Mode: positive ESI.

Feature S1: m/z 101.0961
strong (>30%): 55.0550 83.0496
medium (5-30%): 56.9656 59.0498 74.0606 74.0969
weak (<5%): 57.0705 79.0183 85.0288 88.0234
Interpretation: The ion is C6H13O+. This scan alone may not settle the call. RT 3.5 min.

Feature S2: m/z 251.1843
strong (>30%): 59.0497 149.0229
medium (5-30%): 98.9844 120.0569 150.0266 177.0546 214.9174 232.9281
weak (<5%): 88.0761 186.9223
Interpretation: Ion formula probably C12H27O5+. This spectrum alone may not be enough to confirm it. Some main peaks are unassigned, so the spectrum may be mixed. RT 3.6 min.

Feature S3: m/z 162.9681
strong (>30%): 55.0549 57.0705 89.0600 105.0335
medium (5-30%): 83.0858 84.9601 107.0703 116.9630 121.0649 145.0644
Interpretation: No confident match or formula. RT 3.6 min.

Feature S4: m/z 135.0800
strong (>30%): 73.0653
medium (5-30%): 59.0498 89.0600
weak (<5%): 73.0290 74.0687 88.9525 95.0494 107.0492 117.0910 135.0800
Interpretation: The ion is C9H11O+. RT 3.6 min.

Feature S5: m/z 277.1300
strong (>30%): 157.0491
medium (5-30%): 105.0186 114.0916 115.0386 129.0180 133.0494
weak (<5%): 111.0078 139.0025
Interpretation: Fragments with one fitting formula: 115.0386 C5H7O3+, 105.0186 C3H5O4+. RT 3.6 min.

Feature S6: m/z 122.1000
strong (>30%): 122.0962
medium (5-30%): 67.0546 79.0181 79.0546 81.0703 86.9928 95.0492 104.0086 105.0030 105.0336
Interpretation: Not annotated. RT 3.7 min.

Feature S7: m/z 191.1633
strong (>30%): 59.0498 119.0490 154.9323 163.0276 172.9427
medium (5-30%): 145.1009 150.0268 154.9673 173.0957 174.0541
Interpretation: Ion formula probably C10H23O3+. Some main peaks are unassigned, so the spectrum may be mixed. RT 3.8 min.

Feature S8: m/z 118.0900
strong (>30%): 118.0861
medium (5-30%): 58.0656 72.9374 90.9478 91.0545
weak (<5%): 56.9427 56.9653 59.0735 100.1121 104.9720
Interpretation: No annotation. RT 3.8 min.

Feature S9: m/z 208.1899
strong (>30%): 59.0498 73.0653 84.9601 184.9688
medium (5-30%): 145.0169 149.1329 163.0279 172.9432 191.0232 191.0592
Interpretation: C10H26NO3+; most likely C10H22O3 as [M+NH4]+. No structure assigned. Some main peaks are unassigned, so the spectrum may be mixed. RT 3.9 min.

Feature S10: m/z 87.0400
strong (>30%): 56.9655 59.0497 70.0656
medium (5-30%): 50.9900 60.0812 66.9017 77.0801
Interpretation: Unknown. RT 3.9 min.

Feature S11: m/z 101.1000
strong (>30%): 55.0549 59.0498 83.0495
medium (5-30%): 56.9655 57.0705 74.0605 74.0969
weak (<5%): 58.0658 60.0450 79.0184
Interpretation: Unknown. RT 3.9 min.

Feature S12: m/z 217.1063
strong (>30%): 69.0704 [C5H9+] 111.0440 [C6H7O2+] 111.1169 [C8H15+] 155.0698 [C8H11O3+ loss of C2H6O2] 173.0804 [C8H13O4+ loss of C2H4O] 217.1054 [precursor]
medium (5-30%): 83.0495 [C5H7O+] 89.0601 [C4H9O2+] 176.9840 183.1015
Interpretation: C10H17O5+; most likely C10H16O5 as [M+H]+. No structure assigned. RT 3.9 min.
Candidates, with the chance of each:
  Lactone G (AA-DEG), O=C1CCCCC(=O)OCCOCCO1 as [M+H]+ (30%)
  bis(2-hydroxyethyl) hexanedioate, O=C(CCCCC(=O)OCCO)OCCO as [M+H-H2O]+ (10%)
  6-[2-(2-hydroxyethoxy)ethoxy]-6-oxohexanoic acid, O=C(O)CCCCC(=O)OCCOCCO as [M+H-H2O]+ (3%)
  none of these (57%)

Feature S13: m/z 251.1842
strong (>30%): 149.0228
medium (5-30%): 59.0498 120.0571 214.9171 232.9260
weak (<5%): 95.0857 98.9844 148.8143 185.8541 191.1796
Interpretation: Ion formula probably C12H27O5+. This spectrum alone may not be enough to confirm it. Some main peaks are unassigned, so the spectrum may be mixed. RT 3.9 min.

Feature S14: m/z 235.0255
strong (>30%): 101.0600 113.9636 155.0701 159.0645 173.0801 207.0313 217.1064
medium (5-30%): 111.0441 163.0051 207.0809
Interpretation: Probably not a sample metabolite as such: iron adduct ion, FeC7H15O5+. RT 4.0 min.

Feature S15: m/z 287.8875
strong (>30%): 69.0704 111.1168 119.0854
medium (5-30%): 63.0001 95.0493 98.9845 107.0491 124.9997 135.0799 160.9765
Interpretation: Fragments with one fitting formula: 69.0704 C5H9+. RT 4.0 min.

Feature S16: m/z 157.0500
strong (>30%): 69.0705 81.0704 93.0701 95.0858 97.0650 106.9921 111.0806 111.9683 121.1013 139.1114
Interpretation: Ion formula probably C7H9O4+. This scan alone may not settle the call. Some main peaks are unassigned, so the spectrum may be mixed. RT 4.0 min.

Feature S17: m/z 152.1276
strong (>30%): 73.0652 [C4H9O+ loss of C2H9NO2] 78.9974 89.0599 [C4H9O2+ loss of C2H9NO] 106.9919 135.1011 [C6H15O3+ loss of NH3]
medium (5-30%): 59.0498 [C3H7O+ loss of C3H11NO2] 97.0076 117.0907 [C6H13O2+ loss of H2O + NH3] 125.0022 125.0592
Interpretation: Tentatively 2-(2-Ethoxyethoxy)ethanol, CCOCCOCCO or a related isomer (C6H14O3, [M+NH4]+). RT 4.0 min.
Candidates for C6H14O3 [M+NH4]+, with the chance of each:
  2-(2-Ethoxyethoxy)ethanol, CCOCCOCCO (38%)
  none of these (62%)

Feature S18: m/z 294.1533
strong (>30%): 157.0492 [C7H9O4+]
medium (5-30%): 115.0392 [C5H7O3+] 129.0177 [C5H5O4+]
weak (<5%): 101.0597 105.0188 133.0494 [C5H9O4+] 158.0525 171.1375 228.2469 237.1569
Interpretation: Likely Triethyl citrate, CCOC(=O)CC(O)(CC(=O)OCC)C(=O)OCC (C12H20O7, [M+NH4]+). Class: Carboxylic acids and derivatives. RT 4.1 min.
Candidates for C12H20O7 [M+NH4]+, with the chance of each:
  Triethyl citrate, CCOC(=O)CC(O)(CC(=O)OCC)C(=O)OCC (87%)
  none of these (13%)

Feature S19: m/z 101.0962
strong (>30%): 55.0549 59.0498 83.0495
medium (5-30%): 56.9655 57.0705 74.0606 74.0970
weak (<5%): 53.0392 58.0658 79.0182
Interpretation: The ion is C6H13O+. This scan alone may not settle the call. RT 4.1 min.

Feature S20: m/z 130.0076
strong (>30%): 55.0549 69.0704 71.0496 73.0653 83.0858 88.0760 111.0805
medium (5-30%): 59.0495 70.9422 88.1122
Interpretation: No annotation. RT 4.1 min.

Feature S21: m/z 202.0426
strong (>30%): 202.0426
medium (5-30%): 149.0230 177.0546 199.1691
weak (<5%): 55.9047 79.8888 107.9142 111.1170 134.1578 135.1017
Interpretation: Ion formula probably C10H8N3S+. RT 4.1 min.

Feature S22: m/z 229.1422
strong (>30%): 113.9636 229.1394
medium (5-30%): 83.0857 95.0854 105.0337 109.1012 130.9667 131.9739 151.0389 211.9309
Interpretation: Ion formula probably C12H21O4+. Another ion of the same compound would help confirm this. Some main peaks are unassigned, so the spectrum may be mixed. RT 4.2 min.

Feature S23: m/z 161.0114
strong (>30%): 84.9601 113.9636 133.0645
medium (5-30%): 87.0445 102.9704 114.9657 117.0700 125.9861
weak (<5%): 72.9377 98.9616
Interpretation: Reads as inorganic or metal-containing ion. RT 4.2 min.

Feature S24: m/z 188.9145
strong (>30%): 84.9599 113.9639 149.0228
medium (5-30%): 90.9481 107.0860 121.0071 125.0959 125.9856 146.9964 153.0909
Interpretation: Probably not a sample metabolite as such: iron adduct ion, FeC3H2N2O2Cl+. RT 4.3 min.

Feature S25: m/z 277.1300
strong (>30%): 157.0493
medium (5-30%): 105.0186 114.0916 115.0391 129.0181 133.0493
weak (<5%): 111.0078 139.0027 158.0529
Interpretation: Fragments with one fitting formula: 115.0391 C5H7O3+, 114.0916 C6H12NO+, 105.0186 C3H5O4+. RT 4.3 min.

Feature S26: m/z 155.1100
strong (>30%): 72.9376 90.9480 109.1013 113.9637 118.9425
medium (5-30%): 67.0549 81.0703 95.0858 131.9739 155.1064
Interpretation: No annotation. RT 4.3 min.

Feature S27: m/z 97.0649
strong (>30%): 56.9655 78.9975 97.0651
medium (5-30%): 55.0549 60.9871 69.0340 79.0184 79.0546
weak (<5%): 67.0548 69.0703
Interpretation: Ion formula probably C6H9O+. This scan alone may not settle the call. Some main peaks are unassigned, so the spectrum may be mixed. RT 4.4 min.

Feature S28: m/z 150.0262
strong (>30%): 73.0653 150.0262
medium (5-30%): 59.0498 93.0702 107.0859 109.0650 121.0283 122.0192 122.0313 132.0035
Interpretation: Ion formula probably C8H5O3+. What was isolated is the M+1 isotope of that ion. RT 4.4 min.

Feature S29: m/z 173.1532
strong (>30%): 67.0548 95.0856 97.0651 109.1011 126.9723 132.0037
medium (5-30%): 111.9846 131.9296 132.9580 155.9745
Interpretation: C10H21O2+; most likely C10H20O2 as [M+H]+. No structure assigned. RT 4.5 min.

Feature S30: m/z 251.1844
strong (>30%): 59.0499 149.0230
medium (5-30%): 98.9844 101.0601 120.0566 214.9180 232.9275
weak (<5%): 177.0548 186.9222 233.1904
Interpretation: Ion formula probably C12H27O5+. This spectrum alone may not be enough to confirm it. Some main peaks are unassigned, so the spectrum may be mixed. RT 4.5 min.

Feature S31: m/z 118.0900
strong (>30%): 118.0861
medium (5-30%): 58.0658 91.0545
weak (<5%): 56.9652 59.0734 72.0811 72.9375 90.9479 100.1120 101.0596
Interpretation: Unknown. RT 4.5 min.

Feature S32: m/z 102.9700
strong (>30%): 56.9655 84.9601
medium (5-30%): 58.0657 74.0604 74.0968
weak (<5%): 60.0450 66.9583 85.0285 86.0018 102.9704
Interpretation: Reads as inorganic or metal-containing ion. This scan alone may not settle the call. RT 4.6 min.

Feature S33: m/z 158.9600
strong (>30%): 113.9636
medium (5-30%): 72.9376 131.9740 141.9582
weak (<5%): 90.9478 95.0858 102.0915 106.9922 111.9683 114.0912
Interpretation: Reads as inorganic or metal-containing ion. RT 4.7 min.

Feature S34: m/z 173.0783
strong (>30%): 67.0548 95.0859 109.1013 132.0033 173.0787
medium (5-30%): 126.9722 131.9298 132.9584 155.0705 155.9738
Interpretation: Ion formula probably C6H14NaO4+. This spectrum alone may not be enough to confirm it. RT 4.7 min.

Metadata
Organisms in the study include: Bacteria, Fungi
Instrument: Q Exactive Plus
Run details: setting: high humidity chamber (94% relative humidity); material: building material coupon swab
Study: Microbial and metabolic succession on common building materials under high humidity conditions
